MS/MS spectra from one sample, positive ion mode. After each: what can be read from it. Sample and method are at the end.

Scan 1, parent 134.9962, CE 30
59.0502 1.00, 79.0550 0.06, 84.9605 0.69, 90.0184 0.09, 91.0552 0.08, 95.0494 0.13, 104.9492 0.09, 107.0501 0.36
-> Formula: undetermined. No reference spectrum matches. The spectrum may be mixed. RT = 5.0 min

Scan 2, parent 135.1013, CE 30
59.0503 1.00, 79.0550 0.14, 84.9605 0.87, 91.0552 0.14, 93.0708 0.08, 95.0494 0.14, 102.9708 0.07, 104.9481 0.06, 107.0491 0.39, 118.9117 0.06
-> Ion C6H15O3+, likely [M+H]+ of C6H14O3; structure open. RT = 5.0 min

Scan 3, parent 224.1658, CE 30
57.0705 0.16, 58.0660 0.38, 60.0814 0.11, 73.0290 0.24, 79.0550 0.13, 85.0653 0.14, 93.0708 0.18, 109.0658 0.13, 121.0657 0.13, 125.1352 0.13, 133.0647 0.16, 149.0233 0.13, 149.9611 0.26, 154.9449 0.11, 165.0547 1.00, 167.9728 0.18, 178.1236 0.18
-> Low-mass fragments fit 121.0657 C8H9O+, 109.0658 C7H9O+, 93.0708 C7H9+, 85.0653 C5H9O+, 79.0550 C6H7+, 73.0290 C3H5O2+, 60.0814 C3H10N+, 57.0705 C4H9+. Formula: undetermined. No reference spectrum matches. RT = 4.9 min

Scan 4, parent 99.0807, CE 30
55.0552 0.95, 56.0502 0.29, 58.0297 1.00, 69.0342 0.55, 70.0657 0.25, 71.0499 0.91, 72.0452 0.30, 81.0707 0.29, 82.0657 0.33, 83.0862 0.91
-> Mass differences fit H2O to 81.0707, C2H4 to 71.0499. Low-mass fragments fit 83.0862 C6H11+, 81.0707 C6H9+, 71.0499 C4H7O+, 70.0657 C4H8N+, 69.0342 C4H5O+, 56.0502 C3H6N+. Often a marker: 70.0657 (proline immonium); isomers are possible. Formula: undetermined. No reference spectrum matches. RT = 5.0 min

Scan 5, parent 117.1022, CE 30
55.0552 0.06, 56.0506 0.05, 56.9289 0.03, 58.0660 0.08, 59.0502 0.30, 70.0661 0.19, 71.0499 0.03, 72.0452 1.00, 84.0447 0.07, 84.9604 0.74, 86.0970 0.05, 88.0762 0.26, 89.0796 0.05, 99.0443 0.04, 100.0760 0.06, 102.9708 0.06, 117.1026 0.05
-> Ion C5H13N2O+, likely [M+H]+ of C5H12N2O; structure open. Confidence 0.87. The spectrum may be mixed. RT = 5.0 min.
Fragment ions: 55.0552 C4H7+ (loss of CH6N2O); 56.0506 C3H6N+ (loss of C2H7NO); 58.0660 C3H8N+ (loss of C2H5NO); 59.0502 C3H7O+ (loss of C2H6N2); 70.0661 C4H8N+ (loss of CH5NO); 72.0452 C3H6NO+ (loss of C2H7N); 88.0762 C4H10NO+ (loss of CH3N); 100.0760 C5H10NO+ (loss of NH3); 117.1026 precursor
Ranked candidates for C5H12N2O [M+H]+: 38% Tetramethylurea, CN(C)C(=O)N(C)C; 62% other

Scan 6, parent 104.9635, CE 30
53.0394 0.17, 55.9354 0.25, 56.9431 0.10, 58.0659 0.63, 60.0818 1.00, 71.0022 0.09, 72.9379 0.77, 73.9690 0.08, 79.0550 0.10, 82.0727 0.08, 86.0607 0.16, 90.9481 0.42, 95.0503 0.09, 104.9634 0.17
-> Probably not a sample metabolite as such: iron adduct ion, FeCH5O2+. Confidence 0.97. RT = 5.0 min

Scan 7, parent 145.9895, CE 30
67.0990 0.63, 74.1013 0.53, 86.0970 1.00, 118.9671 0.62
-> Reads as inorganic or metal-containing ion. A better scan would help confirm this. Confidence 0.78. RT = 5.0 min

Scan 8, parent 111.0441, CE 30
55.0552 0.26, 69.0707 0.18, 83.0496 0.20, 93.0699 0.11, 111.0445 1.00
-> Ion C6H7O2+, likely [M+H]+ of C6H6O2; structure open. Confidence 0.78. RT = 5.0 min.
Fragment ions: 55.0552 C4H7+ (loss of C2O2); 83.0496 C5H7O+ (loss of CO); 111.0445 precursor
Ranked candidates for C6H6O2 [M+H]+: 6% Hydroquinone, Oc1ccc(O)cc1; 5% Resorcinol, Oc1cccc(O)c1; 5% Catechol, Oc1ccccc1O; 4% methyl (E)-pent-2-en-4-ynoate, C#CC=CC(=O)OC; 80% other

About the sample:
Organism or sample type: Homo sapiens
Mass spectrometer: Agilent 6545 QTOF
Strain: MDA-MB-231
Extract: 80% methanol
Genotype: KDM2B knockdown (shKDM2B)
Material: breast cancer cells
Run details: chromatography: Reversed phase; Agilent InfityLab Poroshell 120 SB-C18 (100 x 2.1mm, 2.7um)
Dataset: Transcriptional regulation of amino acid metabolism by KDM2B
